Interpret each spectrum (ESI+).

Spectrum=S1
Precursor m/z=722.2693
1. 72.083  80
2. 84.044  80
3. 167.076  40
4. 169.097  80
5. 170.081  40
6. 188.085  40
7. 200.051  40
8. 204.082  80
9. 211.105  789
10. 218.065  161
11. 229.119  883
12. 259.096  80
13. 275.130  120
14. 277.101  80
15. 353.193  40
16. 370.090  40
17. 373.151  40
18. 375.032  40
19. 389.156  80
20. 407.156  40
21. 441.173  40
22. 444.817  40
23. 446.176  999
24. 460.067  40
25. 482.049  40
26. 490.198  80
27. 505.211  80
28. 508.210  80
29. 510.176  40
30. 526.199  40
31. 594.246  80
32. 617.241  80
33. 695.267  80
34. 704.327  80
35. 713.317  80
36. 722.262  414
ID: Small ions: 72.083 C4H10N+. Elutes at 422 s.

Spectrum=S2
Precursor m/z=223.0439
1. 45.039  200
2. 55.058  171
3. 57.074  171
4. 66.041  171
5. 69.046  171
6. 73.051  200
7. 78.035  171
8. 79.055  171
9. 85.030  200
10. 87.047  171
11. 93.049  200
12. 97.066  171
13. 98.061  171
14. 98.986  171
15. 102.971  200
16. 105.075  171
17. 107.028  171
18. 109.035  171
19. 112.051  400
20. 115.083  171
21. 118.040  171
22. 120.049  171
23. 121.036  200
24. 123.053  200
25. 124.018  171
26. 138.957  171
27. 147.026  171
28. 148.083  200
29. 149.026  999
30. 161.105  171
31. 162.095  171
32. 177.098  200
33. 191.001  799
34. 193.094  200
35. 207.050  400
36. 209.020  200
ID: Small ions: 85.030 C4H5O2+, 79.055 C6H7+, 69.046 C3H5N2+. Elutes at 422 s.

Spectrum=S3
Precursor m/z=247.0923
1. 43.021  31
2. 46.068  31
3. 56.053  31
4. 84.084  31
5. 86.099  31
6. 97.081  31
7. 98.067  31
8. 99.045  31
9. 100.081  31
10. 112.115  31
11. 114.095  47
12. 116.070  31
13. 119.036  31
14. 126.132  31
15. 136.062  999 = C5H6N5+
16. 148.064  47 = C6H6N5+ (loss of C4H5NO2)
17. 156.141  47
ID: Best ion formula, uncertain: C10H11N6O2+. Elutes at 424 s.

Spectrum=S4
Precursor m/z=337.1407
1. 60.083  80
2. 85.030  999 = C4H5O2+
3. 97.031  39
4. 130.087  23
5. 144.105  39
6. 154.090  55
7. 157.050  187 = C7H9O4+
8. 182.082  105 = C9H12NO3+
9. 189.021  23
10. 250.105  23
11. 337.138  130
ID: C13H25N2O6S+; most likely C13H24N2O6S as [M+H]+. No structure assigned. Elutes at 424 s.
Structure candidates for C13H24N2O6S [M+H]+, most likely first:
C[N+](C)(C)CC(CC(=O)[O-])OC(=O)CCSCC(N)C(=O)O (in silico) 14%
other 86%

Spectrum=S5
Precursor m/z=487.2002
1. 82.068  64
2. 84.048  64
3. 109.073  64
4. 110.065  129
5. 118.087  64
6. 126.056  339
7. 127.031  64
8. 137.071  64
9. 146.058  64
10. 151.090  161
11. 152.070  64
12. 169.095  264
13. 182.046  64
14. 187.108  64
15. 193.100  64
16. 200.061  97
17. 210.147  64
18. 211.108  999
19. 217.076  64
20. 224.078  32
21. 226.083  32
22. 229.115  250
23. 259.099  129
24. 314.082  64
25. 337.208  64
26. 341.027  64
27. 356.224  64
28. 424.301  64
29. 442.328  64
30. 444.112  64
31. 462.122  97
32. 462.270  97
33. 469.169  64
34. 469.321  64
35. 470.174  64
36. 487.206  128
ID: Tentative formulas, best first: C24H31N4O5S+, score 0.15. Small ions: 118.087 C5H12NO2+. Elutes at 424 s.

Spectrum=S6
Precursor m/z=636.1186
1. 81.037  339
2. 136.062  999
3. 147.074  29
4. 161.063  57
5. 204.096  29
6. 233.112  29
7. 295.135  29
8. 305.055  43
9. 332.079  29
10. 385.080  72
11. 433.184  175 = C19H25N6O6+
12. 456.067  29
13. 469.199  29
14. 483.043  29
15. 512.222  29
16. 538.135  29
17. 543.727  29
18. 556.283  57
19. 618.153  29
20. 636.117  112
ID: Best ion formula, uncertain: C20H28N7O13P2+. Elutes at 424 s.
Structure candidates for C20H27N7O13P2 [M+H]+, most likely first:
Cc1cn(C2CC(O)C(COP(=O)(O)OC3CC(n4cnc5c(N)ncnc54)OC3COP(=O)(O)O)O2)c(=O)[nH]c1=O 38%
Cc1cn(C2CC(OP(=O)(O)OCC3OC(n4cnc5c(N)ncnc54)CC3O)C(COP(=O)(O)O)O2)c(=O)[nH]c1=O 5%
Cc1cn(C2CC(OP(=O)(O)O)C(COP(=O)(O)OC3CC(n4cnc5c(N)ncnc54)OC3CO)O2)c(=O)[nH]c1=O 3%
other 54%

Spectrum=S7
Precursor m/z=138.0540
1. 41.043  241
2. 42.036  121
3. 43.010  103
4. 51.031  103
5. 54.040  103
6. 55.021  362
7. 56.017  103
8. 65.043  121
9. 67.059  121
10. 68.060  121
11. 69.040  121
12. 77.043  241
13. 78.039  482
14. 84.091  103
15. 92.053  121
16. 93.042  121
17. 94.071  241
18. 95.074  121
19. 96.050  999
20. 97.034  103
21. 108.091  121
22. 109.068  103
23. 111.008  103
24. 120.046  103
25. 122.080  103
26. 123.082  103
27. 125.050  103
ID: Best ion formula, uncertain: C7H8NO2+. Much of the strong signal is not assigned to this ion. Elutes at 425 s.

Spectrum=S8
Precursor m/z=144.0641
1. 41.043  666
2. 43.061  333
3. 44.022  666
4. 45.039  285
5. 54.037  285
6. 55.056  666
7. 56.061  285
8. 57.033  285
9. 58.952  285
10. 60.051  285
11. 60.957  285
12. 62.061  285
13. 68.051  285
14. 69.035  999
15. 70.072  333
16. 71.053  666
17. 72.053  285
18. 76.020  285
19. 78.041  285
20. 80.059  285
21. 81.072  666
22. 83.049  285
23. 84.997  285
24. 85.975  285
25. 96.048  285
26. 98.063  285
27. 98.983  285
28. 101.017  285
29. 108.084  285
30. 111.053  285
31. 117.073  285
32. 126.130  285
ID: Best ion formula, uncertain: C6H10NO3+. Much of the strong signal is not assigned to this ion. Elutes at 425 s.

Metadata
Organism: Haliotis discus hannai
Instrument: ABI Sciex 5600 TripleTOF
Treatment: 31 °C acute heat for 3 hours
Method: positive ion mode, HILIC
Acclimation: 30 °C for 62 days
Material: hepatopancreas
Sample metadata: heat exposure: group H exposure to 31°C for 3hours; chromatography: HILIC; Acquity UPLC BEH Amide (100 x 2.1mm, 1.7µm)
Title: Metabolomics Adaptation of Juvenile Pacific Abalone Haliotis discus hannai to Heat Stress
Repository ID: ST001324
